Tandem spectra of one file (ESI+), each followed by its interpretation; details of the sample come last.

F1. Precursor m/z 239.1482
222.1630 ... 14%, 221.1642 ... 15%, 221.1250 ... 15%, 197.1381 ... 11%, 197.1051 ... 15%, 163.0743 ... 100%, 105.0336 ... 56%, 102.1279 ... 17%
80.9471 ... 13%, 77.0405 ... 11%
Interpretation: Losses from the precursor: C2H2O to 197.1381. Small ions: 102.1279 C6H16N+. Eluted at 12.0 min.

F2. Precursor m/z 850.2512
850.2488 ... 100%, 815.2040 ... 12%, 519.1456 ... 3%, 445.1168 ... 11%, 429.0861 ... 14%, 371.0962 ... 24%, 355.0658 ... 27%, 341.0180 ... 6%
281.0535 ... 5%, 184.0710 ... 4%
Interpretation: Reads as siloxane background ion. (p = 0.95). Eluted at 6.2 min.

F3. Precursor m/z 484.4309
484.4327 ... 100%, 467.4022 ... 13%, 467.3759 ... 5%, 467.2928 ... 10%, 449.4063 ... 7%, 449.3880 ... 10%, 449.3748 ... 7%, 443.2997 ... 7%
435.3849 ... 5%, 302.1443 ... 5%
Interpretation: Unknown. Eluted at 4.4 min.

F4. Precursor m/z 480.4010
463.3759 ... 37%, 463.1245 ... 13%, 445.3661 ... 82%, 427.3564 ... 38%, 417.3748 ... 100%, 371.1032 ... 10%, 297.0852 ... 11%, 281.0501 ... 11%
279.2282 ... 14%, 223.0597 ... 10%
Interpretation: Losses from the precursor: NH3 to 463.3759, H2O + NH3 to 445.3661. Tentative formulas, best first: C29H54NO4+, score 0.45. Eluted at 2.4 min.

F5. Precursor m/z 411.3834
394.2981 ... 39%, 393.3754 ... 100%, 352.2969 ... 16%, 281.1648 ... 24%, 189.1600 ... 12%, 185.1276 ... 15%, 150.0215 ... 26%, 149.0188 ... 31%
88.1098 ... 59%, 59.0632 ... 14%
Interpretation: Best ion formula, uncertain: C26H51O3+. Eluted at 3.9 min.

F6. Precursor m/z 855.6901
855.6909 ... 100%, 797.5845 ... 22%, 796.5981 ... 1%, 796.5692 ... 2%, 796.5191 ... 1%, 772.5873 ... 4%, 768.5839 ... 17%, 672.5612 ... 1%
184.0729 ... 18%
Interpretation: Best ion formula, uncertain: C49H96N2O7P+. (p = 0.85). Eluted at 6.7 min.
Peaks: 855.6909 = C49H96N2O7P+ precursor; 768.5839 = C44H83NO7P+ (loss of C5H13N); 184.0729 = C5H15NO4P+

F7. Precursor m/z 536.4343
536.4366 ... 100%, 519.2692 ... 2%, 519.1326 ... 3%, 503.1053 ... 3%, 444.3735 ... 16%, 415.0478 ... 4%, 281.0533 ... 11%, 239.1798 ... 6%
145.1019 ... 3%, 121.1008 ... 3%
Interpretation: Small ions: 145.1019 C11H13+, 121.1008 C9H13+. Eluted at 10.0 min.

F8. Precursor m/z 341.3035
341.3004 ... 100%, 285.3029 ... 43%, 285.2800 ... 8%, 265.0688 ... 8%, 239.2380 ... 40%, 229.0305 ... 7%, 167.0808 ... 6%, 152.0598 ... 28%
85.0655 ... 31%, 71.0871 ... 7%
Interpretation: Small ions: 85.0655 C5H9O+. Eluted at 4.7 min.

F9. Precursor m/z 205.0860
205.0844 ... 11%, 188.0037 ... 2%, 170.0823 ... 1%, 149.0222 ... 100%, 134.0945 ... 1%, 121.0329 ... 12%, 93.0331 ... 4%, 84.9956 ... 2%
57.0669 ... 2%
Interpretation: [M+H-H2O]+ of C12H14O4; probably Monobutyl phthalate, CCCCOC(=O)c1ccccc1C(=O)O or a near isomer. Class: Benzene and substituted derivatives. (p = 0.81). Eluted at 5.2 min.
Possible structures for C12H14O4 [M+H-H2O]+ (probability): Monobutyl phthalate, CCCCOC(=O)c1ccccc1C(=O)O (0.38); none of these (0.62)
Peaks: 205.0844 = C12H13O3+ precursor; 149.0222 = C8H5O3+ (loss of C4H8); 93.0331 = C6H5O+

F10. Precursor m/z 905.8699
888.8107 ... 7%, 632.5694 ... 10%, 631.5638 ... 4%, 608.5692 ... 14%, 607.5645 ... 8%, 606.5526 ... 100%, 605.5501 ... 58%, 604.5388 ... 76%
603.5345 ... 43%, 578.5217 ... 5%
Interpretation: Best ion formula, uncertain: C57H113N2O5+. This ion alone may not settle the call. (p = 0.53). Eluted at 10.9 min.
Peaks: 607.5645 = C39H75O4+; 605.5501 = C39H73O4+; 604.5388 = C39H72O4+•

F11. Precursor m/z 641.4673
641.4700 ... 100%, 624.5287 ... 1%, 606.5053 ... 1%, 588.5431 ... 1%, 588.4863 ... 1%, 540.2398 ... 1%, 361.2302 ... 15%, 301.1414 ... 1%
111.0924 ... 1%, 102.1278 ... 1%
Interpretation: Small ions: 111.0924 C6H11N2+, 102.1278 C6H16N+. Eluted at 2.9 min.

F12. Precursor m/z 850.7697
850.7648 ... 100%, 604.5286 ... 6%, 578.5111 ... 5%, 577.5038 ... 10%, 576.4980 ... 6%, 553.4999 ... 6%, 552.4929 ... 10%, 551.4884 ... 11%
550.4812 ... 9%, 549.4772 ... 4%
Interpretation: Best ion formula, uncertain: C53H102NO6+. The selected precursor is its M+2 isotope peak. (p = 0.50). Eluted at 10.2 min.

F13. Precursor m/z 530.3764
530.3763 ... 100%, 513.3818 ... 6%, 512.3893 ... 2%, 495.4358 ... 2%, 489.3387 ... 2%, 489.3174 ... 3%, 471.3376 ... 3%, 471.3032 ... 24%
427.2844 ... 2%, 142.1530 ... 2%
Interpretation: Losses from the precursor: C3H9N to 471.3032. Eluted at 2.6 min.

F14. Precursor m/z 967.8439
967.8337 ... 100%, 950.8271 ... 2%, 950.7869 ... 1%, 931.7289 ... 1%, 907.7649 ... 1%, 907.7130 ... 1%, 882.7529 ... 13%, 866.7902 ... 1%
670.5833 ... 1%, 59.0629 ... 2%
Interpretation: Best ion formula, uncertain: C61H111N2O6+. This ion alone may not settle the call. (p = 0.75). Eluted at 10.6 min.
Peaks: 967.8337 = C61H111N2O6+ precursor; 882.7529 = C56H100NO6+ (loss of C5H11N); 866.7902 = C57H104NO4+

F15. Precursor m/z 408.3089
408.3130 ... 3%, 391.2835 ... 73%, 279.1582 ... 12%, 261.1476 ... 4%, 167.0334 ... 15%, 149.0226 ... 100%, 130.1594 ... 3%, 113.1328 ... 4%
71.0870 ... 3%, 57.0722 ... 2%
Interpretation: Ion C24H42NO4+, likely [M+NH4]+ of C24H38O4; structure open. (p = 0.87). Eluted at 12.4 min.
Possible structures for C24H38O4 [M+NH4]+ (probability): Bis(2-ethylhexyl) terephthalate, CCCCC(CC)COC(=O)c1ccc(C(=O)OCC(CC)CCCC)cc1 (0.30); bis(2-ethylhexyl) benzene-1,3-dicarboxylate, CCCCC(CC)COC(=O)c1cccc(C(=O)OCC(CC)CCCC)c1 (0.09); dioctyl benzene-1,4-dicarboxylate, CCCCCCCCOC(=O)c1ccc(C(=O)OCCCCCCCC)cc1 (0.06); bis(6-methylheptyl) benzene-1,3-dicarboxylate, CC(C)CCCCCOC(=O)c1cccc(C(=O)OCCCCCC(C)C)c1 (0.04); dioctyl benzene-1,3-dicarboxylate, CCCCCCCCOC(=O)c1cccc(C(=O)OCCCCCCCC)c1 (0.04); none of these (0.47)
Peaks: 408.3130 = C24H42NO4+ precursor; 391.2835 = C24H39O4+ (loss of NH3); 279.1582 = C16H23O4+; 167.0334 = C8H7O4+; 149.0226 = C8H5O3+

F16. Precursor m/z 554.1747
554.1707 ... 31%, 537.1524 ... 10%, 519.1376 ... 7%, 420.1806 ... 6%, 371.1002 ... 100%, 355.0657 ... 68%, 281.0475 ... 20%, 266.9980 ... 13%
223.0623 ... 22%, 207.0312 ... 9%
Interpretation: Reads as siloxane background ion. (p = 0.95). Eluted at 3.0 min.

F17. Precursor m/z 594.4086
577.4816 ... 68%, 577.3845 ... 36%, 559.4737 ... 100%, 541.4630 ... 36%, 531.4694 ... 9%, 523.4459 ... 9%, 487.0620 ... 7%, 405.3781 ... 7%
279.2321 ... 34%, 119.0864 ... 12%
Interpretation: Losses from the precursor: NH3 to 577.3845. Small ions: 119.0864 C9H11+. Eluted at 4.4 min.

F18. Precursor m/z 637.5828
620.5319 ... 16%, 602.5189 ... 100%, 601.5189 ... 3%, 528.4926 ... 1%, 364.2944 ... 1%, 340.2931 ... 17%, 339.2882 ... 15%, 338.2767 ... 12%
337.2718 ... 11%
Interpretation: Best ion formula, uncertain: C39H77N2O4+. Much of the strong signal is not assigned to this ion. Eluted at 7.8 min.

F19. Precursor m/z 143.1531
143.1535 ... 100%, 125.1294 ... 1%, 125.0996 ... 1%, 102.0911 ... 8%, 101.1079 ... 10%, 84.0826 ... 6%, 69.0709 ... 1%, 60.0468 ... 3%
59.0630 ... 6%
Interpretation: Ion C8H19N2+, likely [M+H]+ of C8H18N2; structure open. Eluted at 11.2 min.

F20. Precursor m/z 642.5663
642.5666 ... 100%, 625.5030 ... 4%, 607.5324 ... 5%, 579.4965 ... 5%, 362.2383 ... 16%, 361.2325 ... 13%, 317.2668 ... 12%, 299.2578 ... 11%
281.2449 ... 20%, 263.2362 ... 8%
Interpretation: Losses from the precursor: H2O + NH3 to 607.5324. Eluted at 3.0 min.

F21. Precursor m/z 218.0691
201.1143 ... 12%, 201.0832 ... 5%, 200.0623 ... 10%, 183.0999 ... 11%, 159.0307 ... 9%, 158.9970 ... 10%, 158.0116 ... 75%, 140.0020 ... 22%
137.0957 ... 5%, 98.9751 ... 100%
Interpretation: Probably not a sample metabolite as such: calcium adduct ion, CaC7H16NO4+. (p = 0.62). Eluted at 9.2 min.

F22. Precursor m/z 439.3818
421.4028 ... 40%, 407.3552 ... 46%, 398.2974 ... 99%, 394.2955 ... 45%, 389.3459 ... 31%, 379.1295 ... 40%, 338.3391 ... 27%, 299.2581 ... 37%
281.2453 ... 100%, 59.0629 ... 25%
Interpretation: Losses from the precursor: CH4O to 407.3552. Eluted at 4.2 min.

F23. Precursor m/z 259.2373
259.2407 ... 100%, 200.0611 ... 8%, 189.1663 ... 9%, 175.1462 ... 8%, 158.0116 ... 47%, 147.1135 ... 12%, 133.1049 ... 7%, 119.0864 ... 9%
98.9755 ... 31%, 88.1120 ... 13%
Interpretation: Small ions: 88.1120 C5H14N+. Eluted at 11.0 min.

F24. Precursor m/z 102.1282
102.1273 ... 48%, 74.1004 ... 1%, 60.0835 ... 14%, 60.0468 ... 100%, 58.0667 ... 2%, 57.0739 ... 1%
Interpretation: Best ion formula, uncertain: C6H16N+. Much of the strong signal is not assigned to this ion. Eluted at 5.1 min.

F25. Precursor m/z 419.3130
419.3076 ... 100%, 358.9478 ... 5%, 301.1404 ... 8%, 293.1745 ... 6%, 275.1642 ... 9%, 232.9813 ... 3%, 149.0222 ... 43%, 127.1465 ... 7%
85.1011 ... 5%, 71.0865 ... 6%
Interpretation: Small ions: 85.1011 C6H13+, 71.0865 C5H11+. Tentative formulas, best first: C26H43O4+, score 0.39. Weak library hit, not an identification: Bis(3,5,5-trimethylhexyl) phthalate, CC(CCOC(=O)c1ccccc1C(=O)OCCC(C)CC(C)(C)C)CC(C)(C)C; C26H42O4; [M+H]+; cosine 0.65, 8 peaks. Eluted at 12.5 min.

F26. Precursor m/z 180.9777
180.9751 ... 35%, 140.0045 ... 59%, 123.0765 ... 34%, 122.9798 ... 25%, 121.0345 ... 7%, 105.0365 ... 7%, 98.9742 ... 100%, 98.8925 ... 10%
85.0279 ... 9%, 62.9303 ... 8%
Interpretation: Reads as inorganic or metal-containing ion. (p = 0.80). Eluted at 9.8 min.

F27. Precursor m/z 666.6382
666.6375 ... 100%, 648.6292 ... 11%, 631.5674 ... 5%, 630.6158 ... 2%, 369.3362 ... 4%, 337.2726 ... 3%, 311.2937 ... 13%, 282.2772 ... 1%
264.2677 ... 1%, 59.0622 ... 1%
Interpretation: A weak lead: Cer 42:1;O3, C42H83NO4, [M+H]+. (p = 0.50). Eluted at 8.2 min.
Peaks: 666.6375 = C42H84NO4+ precursor; 648.6292 = C42H82NO3+ (loss of H2O); 630.6158 = C42H80NO2+ (loss of 2 H2O); 369.3362 = C23H45O3+; 337.2726 = C21H37O3+; 311.2937 = C20H39O2+; 282.2772 = C18H36NO+; 264.2677 = C18H34N+

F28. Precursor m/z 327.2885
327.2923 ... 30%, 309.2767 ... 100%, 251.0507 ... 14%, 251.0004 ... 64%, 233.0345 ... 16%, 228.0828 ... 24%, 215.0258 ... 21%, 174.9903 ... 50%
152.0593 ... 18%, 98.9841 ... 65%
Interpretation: Losses from the precursor: H2O to 309.2767. Eluted at 3.8 min.

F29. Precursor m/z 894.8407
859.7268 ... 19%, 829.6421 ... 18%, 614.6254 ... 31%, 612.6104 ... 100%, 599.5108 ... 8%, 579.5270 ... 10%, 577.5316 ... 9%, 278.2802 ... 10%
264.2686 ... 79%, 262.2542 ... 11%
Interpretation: Best ion formula, uncertain: C56H110NO6+. The selected precursor is its M+2 isotope peak. Eluted at 10.4 min.

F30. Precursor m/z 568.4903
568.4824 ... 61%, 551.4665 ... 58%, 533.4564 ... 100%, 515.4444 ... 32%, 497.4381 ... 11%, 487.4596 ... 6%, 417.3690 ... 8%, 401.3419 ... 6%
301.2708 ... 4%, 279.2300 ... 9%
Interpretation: Losses from the precursor: NH3 to 551.4665, H2O + NH3 to 533.4564. Tentative formulas, best first: C34H66NO5+, score 0.79. If right, neutral C34H62O5, [M+NH4]+. If C34H66NO5+: fragment formulas: 551.4665 C34H63O5+, 533.4564 C34H61O4+, 515.4444 C34H59O3+, 497.4381 C34H57O2+, 279.2300 C18H31O2+. Eluted at 2.9 min.

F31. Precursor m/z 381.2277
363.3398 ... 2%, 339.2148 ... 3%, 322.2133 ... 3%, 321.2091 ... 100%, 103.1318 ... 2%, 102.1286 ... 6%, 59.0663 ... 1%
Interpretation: Small ions: 102.1286 C6H16N+. Tentative formulas, best first: C22H29N4O2+, score 0.20. Eluted at 2.5 min.

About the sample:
Source: Homo sapiens
Run details: time: 12 months; clinical group: fatty liver disease (NAFLD); treatment: subcutaneous leptin; method: positive mode QTOF; material: serum
Study: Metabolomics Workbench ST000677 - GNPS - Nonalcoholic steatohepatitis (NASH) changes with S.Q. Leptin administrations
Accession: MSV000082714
